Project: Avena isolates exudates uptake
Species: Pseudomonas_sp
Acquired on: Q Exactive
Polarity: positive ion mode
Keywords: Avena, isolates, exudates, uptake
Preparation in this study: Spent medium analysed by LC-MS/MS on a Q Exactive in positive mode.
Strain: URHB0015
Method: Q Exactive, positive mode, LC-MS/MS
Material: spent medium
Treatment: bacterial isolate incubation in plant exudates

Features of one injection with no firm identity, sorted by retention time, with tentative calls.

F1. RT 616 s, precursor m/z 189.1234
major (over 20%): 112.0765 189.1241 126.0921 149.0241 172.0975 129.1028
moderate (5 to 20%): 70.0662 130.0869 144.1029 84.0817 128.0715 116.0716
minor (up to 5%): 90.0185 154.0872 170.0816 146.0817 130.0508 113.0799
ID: By mass alone: 172.0975 C8H14NO3+, 144.1029 C7H14NO2+, 130.0869 C6H12NO2+, 129.1028 C6H13N2O+, 128.0715 C6H10NO2+, 126.0921 C7H12NO+, 116.0716 C5H10NO2+, 112.0765 C6H10NO+, 84.0817 C5H10N+.

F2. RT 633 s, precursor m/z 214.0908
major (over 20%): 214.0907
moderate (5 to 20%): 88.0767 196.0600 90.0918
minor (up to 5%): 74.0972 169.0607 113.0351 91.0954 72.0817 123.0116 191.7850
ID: By mass alone: 90.0918 C4H12NO+, 88.0767 C4H10NO+, 74.0972 C4H12N+, 72.0817 C4H10N+.

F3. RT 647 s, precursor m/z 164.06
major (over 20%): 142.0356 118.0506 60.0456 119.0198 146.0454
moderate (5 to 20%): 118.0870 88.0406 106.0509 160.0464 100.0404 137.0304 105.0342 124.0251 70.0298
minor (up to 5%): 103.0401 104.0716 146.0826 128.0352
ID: Not annotated.

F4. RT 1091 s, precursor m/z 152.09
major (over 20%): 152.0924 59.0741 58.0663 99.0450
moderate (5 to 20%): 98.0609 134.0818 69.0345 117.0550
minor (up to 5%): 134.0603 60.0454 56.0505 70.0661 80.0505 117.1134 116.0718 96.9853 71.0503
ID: No annotation.

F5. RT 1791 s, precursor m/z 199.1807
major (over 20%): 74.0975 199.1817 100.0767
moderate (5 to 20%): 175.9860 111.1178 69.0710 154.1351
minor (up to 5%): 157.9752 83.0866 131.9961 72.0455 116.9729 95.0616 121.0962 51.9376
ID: By mass alone: 111.1178 C8H15+, 100.0767 C5H10NO+.

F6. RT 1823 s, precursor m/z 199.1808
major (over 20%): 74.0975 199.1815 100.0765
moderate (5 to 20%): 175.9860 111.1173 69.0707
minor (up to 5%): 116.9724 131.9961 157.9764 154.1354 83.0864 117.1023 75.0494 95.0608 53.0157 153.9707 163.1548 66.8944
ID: By mass alone: 111.1173 C8H15+, 100.0765 C5H10NO+, 69.0707 C5H9+.

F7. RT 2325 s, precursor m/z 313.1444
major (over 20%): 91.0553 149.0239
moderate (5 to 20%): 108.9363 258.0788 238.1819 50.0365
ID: By mass alone: 91.0553 C7H7+.
